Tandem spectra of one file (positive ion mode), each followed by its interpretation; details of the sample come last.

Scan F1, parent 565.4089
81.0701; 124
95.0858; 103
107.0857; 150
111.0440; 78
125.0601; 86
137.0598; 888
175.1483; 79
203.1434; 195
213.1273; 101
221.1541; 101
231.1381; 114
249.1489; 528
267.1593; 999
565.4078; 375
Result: Best ion formula, uncertain: C33H57O7+. It comes off at 6.8 min.
Peaks:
- 565.4078 precursor
- 267.1593 C15H23O4+
- 249.1489 C15H21O3+
- 231.1381 C15H19O2+
- 221.1541 C14H21O2+
- 213.1273 C15H17O+
- 203.1434 C14H19O+
- 175.1483 C13H19+
- 137.0598 C8H9O2+
- 125.0601 C7H9O2+
- 111.0440 C6H7O2+
- 107.0857 C8H11+
- 95.0858 C7H11+
- 81.0701 C6H9+

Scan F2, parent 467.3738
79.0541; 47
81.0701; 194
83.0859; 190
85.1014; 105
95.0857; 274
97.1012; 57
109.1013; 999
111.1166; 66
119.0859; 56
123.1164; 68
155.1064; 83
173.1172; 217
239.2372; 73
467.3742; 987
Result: Best ion formula, uncertain: C28H51O5+. It comes off at 6.9 min.
Peaks:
- 467.3742 precursor
- 239.2372 C16H31O+
- 173.1172 C9H17O3+
- 155.1064 C9H15O2+
- 123.1164 C9H15+
- 119.0859 C9H11+
- 111.1166 C8H15+
- 109.1013 C8H13+
- 97.1012 C7H13+
- 95.0857 C7H11+
- 85.1014 C6H13+
- 83.0859 C6H11+
- 81.0701 C6H9+
- 79.0541 C6H7+

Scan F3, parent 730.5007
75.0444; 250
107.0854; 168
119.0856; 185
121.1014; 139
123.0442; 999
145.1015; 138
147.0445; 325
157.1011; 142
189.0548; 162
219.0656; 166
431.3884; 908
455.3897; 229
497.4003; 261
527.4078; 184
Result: Fragments with one fitting formula: 157.1011 C12H13+, 145.1015 C11H13+, 123.0442 C7H7O2+, 121.1014 C9H13+, 119.0856 C9H11+, 107.0854 C8H11+, 75.0444 C3H7O2+. Formula candidates: C41H68N3O8+ (100% of fragment height); C39H73NO9P+ (100% of fragment height). It comes off at 6.9 min.

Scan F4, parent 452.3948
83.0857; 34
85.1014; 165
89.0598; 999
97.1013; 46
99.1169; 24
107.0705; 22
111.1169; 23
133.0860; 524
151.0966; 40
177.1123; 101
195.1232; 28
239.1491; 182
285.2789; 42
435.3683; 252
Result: Likely CCCCCCCCCCCCCCOCCOCCOCCOCCOCCO or a close isomer (C24H50O6, [M+NH4]+). Class: Organooxygen compounds. It comes off at 6.9 min.
Ranked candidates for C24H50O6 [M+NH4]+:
- CCCCCCCCCCCCCCOCCOCCOCCOCCOCCO (73%)
- something else (27%)
Peaks:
- 435.3683 C24H51O6+ (loss of NH3)
- 239.1491 C10H23O6+
- 151.0966 C6H15O4+
- 97.1013 C7H13+
- 85.1014 C6H13+

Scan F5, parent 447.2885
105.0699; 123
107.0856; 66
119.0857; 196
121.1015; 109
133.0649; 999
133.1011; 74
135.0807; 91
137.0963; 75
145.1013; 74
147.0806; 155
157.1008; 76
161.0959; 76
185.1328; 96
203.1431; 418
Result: Best ion formula, uncertain: C30H39O3+. A better scan would help confirm this. It comes off at 6.9 min.
Peaks:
- 203.1431 C14H19O+
- 185.1328 C14H17+
- 161.0959 C11H13O+
- 157.1008 C12H13+
- 147.0806 C10H11O+
- 145.1013 C11H13+
- 137.0963 C9H13O+
- 135.0807 C9H11O+
- 133.1011 C10H13+
- 133.0649 C9H9O+
- 121.1015 C9H13+
- 119.0857 C9H11+
- 107.0856 C8H11+
- 105.0699 C8H9+

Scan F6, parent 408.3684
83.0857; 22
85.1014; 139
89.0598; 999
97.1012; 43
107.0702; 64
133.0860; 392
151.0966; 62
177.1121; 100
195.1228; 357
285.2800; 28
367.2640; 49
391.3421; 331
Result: [M+NH4]+ of C22H46O5; a weak lead is 2-[2-[2-(2-tetradecoxyethoxy)ethoxy]ethoxy]ethanol, CCCCCCCCCCCCCCOCCOCCOCCOCCO or something close to it. It comes off at 7.0 min.
Ranked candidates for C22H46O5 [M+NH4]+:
- 2-[2-[2-(2-tetradecoxyethoxy)ethoxy]ethoxy]ethanol, CCCCCCCCCCCCCCOCCOCCOCCOCCO (69%)
- something else (31%)
Peaks:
- 391.3421 C22H47O5+ (loss of NH3)
- 195.1228 C8H19O5+
- 151.0966 C6H15O4+
- 107.0702 C4H11O3+
- 97.1012 C7H13+
- 85.1014 C6H13+

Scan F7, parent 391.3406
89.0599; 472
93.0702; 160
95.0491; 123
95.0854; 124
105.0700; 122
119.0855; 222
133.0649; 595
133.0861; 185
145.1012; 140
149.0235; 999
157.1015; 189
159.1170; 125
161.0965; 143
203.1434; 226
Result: Fragments with one fitting formula: 159.1170 C12H15+, 157.1015 C12H13+, 145.1012 C11H13+, 133.0861 C6H13O3+, 119.0855 C9H11+, 105.0700 C8H9+, 95.0854 C7H11+, 95.0491 C6H7O+, 93.0702 C7H9+, 89.0599 C4H9O2+. It comes off at 7.0 min.

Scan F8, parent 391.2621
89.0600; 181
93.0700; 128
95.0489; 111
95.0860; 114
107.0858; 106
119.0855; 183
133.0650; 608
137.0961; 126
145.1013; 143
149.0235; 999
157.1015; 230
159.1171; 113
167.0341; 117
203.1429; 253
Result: Best ion formula, uncertain: C27H35O2+. It comes off at 7.0 min.
Ranked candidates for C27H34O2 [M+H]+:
- CC(C=CC=O)=CC=CC=C(C)C=CC=C(C)C=CC1=C(C)C(=O)CCC1(C)C (in silico) (21%)
- something else (79%)
Peaks:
- 203.1429 C14H19O+
- 159.1171 C12H15+
- 157.1015 C12H13+
- 145.1013 C11H13+
- 137.0961 C9H13O+
- 133.0650 C9H9O+
- 119.0855 C9H11+
- 107.0858 C8H11+
- 95.0860 C7H11+
- 95.0489 C6H7O+
- 93.0700 C7H9+

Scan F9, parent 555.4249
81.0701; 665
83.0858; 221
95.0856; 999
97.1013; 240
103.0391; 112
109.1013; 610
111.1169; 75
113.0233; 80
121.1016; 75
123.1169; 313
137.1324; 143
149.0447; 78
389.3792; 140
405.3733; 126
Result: Formula candidates: C32H59O7+ (97% of fragment height). The first would be C32H58O7 as [M+H]+. Assuming C32H59O7+: peaks explained: 405.3733 C27H49O2+, 389.3792 C27H49O+, 149.0447 C5H9O5+, 137.1324 C10H17+, 123.1169 C9H15+, 121.1016 C9H13+, 113.0233 C5H5O3+, 111.1169 C8H15+, 109.1013 C8H13+, 103.0391 C4H7O3+, 97.1013 C7H13+, 95.0856 C7H11+, 83.0858 C6H11+, 81.0701 C6H9+. It comes off at 7.0 min.

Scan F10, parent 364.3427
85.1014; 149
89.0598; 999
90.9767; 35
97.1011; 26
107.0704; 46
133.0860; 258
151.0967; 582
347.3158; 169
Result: [M+NH4]+ of C20H42O4; a weak lead is 2-[2-(2-tetradecoxyethoxy)ethoxy]ethanol, CCCCCCCCCCCCCCOCCOCCOCCO or something close to it. It comes off at 7.0 min.
Ranked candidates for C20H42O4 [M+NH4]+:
- 2-[2-(2-tetradecoxyethoxy)ethoxy]ethanol, CCCCCCCCCCCCCCOCCOCCOCCO (61%)
- something else (39%)
Peaks:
- 347.3158 C20H43O4+ (loss of NH3)
- 151.0967 C6H15O4+
- 107.0704 C4H11O3+
- 85.1014 C6H13+

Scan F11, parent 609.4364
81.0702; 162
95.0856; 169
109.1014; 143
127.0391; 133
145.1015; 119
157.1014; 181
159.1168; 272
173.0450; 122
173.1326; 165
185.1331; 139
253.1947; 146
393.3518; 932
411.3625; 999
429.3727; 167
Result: Ion C35H61O8+, likely [M+H]+ of C35H60O8; structure open. It comes off at 7.0 min.
Peaks:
- 429.3727 C29H49O2+
- 411.3625 C29H47O+
- 253.1947 C19H25+
- 185.1331 C14H17+
- 173.1326 C13H17+
- 173.0450 C7H9O5+
- 159.1168 C12H15+
- 157.1014 C12H13+
- 145.1015 C11H13+
- 127.0391 C6H7O3+
- 109.1014 C8H13+
- 95.0856 C7H11+
- 81.0702 C6H9+

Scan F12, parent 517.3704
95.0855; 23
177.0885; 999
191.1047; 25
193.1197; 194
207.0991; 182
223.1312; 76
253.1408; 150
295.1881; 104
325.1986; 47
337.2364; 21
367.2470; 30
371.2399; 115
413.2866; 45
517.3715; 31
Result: Best ion formula, uncertain: C24H49N6O6+. It comes off at 7.0 min.
Ranked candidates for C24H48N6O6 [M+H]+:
- CCCCOCN(COC)c1nc(N(COC)COCCCC)nc(N(COC)COCCCC)n1 (16%)
- something else (84%)
Peaks:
- 517.3715 precursor
- 413.2866 C19H37N6O4+
- 371.2399 C16H31N6O4+
- 253.1408 C10H17N6O2+
- 223.1312 C9H15N6O+
- 207.0991 C8H11N6O+
- 193.1197 C8H13N6+
- 177.0885 C7H9N6+

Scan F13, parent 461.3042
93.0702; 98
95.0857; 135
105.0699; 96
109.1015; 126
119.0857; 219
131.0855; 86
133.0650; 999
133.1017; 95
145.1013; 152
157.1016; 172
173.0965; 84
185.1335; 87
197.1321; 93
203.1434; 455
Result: Fragments with one fitting formula: 157.1016 C12H13+, 145.1013 C11H13+, 133.1017 C10H13+, 131.0855 C10H11+, 119.0857 C9H11+, 109.1015 C8H13+, 105.0699 C8H9+, 95.0857 C7H11+, 93.0702 C7H9+. Formula candidates: C31H41O3+ (92% of fragment height). It comes off at 7.1 min.

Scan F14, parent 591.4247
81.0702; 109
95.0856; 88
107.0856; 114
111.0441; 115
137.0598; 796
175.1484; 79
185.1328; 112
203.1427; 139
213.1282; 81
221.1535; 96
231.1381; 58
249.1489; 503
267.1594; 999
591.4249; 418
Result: Fragments with one fitting formula: 111.0441 C6H7O2+, 107.0856 C8H11+, 95.0856 C7H11+, 81.0702 C6H9+. Formula candidates: C35H59O7+ (100% of fragment height). It comes off at 7.1 min.

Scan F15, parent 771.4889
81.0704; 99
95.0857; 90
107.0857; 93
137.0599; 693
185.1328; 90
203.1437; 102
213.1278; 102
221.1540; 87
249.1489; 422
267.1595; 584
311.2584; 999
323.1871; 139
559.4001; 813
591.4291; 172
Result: Best ion formula, uncertain: C41H71O13+. Another ion of the same compound would help confirm this. It comes off at 7.1 min.
Peaks:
- 559.4001 C34H55O6+
- 311.2584 C19H35O3+
- 267.1595 C15H23O4+
- 249.1489 C15H21O3+
- 221.1540 C14H21O2+
- 213.1278 C15H17O+
- 203.1437 C14H19O+
- 185.1328 C14H17+
- 137.0599 C8H9O2+
- 107.0857 C8H11+
- 95.0857 C7H11+
- 81.0704 C6H9+

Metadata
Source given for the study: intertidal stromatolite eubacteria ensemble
Instrument: Q Exactive
Preparation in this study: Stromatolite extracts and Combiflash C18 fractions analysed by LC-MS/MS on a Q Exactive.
Setting: intertidal pool
Dataset: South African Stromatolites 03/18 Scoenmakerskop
